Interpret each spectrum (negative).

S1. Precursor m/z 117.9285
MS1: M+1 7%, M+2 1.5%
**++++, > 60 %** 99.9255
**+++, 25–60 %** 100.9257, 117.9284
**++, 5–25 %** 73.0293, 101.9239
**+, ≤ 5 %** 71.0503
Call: Reads as inorganic or metal-containing ion. (p = 0.80). Retention 514 s. Energy setting: 35.

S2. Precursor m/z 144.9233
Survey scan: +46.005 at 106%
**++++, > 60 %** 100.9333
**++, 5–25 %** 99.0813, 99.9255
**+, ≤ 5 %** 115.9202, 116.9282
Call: Reads as inorganic or metal-containing ion. (p = 0.80). Retention 514 s. Energy setting: 35.

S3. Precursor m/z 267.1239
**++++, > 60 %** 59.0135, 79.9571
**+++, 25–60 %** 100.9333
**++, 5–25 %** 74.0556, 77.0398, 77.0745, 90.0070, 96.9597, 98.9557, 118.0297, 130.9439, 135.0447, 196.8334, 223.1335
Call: Ion formula probably C14H19O5-. Much of the strong signal is not assigned to this ion. The spectrum may be mixed. Retention 524 s. Energy setting: 35.

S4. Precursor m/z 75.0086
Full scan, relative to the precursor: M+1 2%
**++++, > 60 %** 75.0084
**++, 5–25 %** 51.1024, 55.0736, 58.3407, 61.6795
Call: Composition C2H3O3-; not identified further. Possibly formed in the source. Retention 516 s. Energy setting: 35.

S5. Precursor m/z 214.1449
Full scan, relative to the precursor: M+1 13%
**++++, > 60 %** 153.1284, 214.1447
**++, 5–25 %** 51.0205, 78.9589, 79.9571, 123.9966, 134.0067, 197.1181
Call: Ion C11H20NO3-, likely [M-H]- of C11H21NO3; structure open. Retention 518 s. Energy setting: 35.

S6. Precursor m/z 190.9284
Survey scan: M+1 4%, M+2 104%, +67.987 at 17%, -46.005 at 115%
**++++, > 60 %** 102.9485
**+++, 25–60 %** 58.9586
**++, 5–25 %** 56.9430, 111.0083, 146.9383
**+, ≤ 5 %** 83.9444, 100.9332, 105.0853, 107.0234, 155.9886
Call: Reads as inorganic or metal-containing ion. (p = 0.80). Retention 521 s. Energy setting: 35.

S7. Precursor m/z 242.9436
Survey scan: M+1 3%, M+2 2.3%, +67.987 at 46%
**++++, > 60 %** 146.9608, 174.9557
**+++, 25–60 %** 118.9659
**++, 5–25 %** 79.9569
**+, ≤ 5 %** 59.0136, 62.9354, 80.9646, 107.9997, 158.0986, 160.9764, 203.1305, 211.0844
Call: Reads as inorganic or metal-containing ion. This scan alone may not settle the call. (p = 0.78). Retention 517 s. Energy setting: 35.

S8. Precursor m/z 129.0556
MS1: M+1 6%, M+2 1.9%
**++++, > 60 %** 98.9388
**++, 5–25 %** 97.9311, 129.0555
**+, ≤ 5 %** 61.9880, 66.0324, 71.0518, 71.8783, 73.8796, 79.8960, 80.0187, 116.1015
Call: Ion formula probably C6H9O3-. This scan alone may not settle the call. Much of the strong signal is not assigned to this ion. Retention 517 s. Energy setting: 35.

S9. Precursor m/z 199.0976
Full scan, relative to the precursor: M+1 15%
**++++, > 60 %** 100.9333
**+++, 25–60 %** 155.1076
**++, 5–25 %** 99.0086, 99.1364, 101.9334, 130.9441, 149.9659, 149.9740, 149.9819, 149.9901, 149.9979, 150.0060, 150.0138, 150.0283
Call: Ion C10H15O4-, likely [M-H]- of C10H16O4; structure open. Much of the strong signal is not assigned to this ion. Retention 518 s. Energy setting: 35.

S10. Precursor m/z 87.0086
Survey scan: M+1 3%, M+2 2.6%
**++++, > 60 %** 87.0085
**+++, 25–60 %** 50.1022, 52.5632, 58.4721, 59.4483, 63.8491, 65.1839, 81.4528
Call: Composition C3H3O3-; not identified further. Possibly formed in the source. Much of the strong signal is not assigned to this ion. Retention 524 s. Energy setting: 35.

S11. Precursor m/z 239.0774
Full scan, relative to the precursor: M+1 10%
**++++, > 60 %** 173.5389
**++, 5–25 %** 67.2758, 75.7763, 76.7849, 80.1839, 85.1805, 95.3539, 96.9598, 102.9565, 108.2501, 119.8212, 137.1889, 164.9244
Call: Ion formula probably C8H15O8-. This scan alone may not settle the call. Much of the strong signal is not assigned to this ion. Retention 523 s. Energy setting: 35.

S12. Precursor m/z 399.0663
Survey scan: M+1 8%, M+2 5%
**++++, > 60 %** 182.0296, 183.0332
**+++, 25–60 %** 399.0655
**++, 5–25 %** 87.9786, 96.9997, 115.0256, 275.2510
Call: [M-H]- of C16H15F2N3O5S, probably COc1ccnc(CS(=O)(=O)c2nc3ccc(OC(F)F)cc3[nH]2)c1OC. Class: Benzimidazoles. The selected precursor is its M+1 isotope peak. (p = 0.76). Retention 515 s. Energy setting: 35.

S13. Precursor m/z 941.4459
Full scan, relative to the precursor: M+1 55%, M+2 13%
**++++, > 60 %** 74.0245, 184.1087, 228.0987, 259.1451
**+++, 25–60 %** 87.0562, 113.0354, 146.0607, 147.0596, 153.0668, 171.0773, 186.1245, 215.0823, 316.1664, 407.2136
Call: No confident match or formula. Retention 514 s. Energy setting: 35.

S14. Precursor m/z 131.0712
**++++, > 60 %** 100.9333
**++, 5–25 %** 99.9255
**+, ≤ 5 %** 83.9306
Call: Reads as inorganic or metal-containing ion. (p = 0.80) The spectrum may be mixed. Retention 516 s. Energy setting: 35.

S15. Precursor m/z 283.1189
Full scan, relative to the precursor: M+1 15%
**++++, > 60 %** 239.1284 [C13H19O4- (CO2 lost)]
**+++, 25–60 %** 283.1189 [precursor]
**++, 5–25 %** 84.9213, 91.0404 [C3H7O3-], 107.0838
Call: Ion C14H19O6-, likely [M-H]- of C14H20O6; structure open. (p = 0.78). Retention 525 s. Energy setting: 35.

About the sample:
Source: Homo sapiens
MS platform: Thermo Fusion Tribrid Orbitrap
Sample metadata: treatment: before FMT-AID; clinical group: ulcerative colitis; material: colon biopsy; factor: Pre-FMT; sample source: Biopsy; chromatography: Reversed phase; ACQUITY UPLC CSH C18 (100 x 1 mm, 1.7 um)
Title: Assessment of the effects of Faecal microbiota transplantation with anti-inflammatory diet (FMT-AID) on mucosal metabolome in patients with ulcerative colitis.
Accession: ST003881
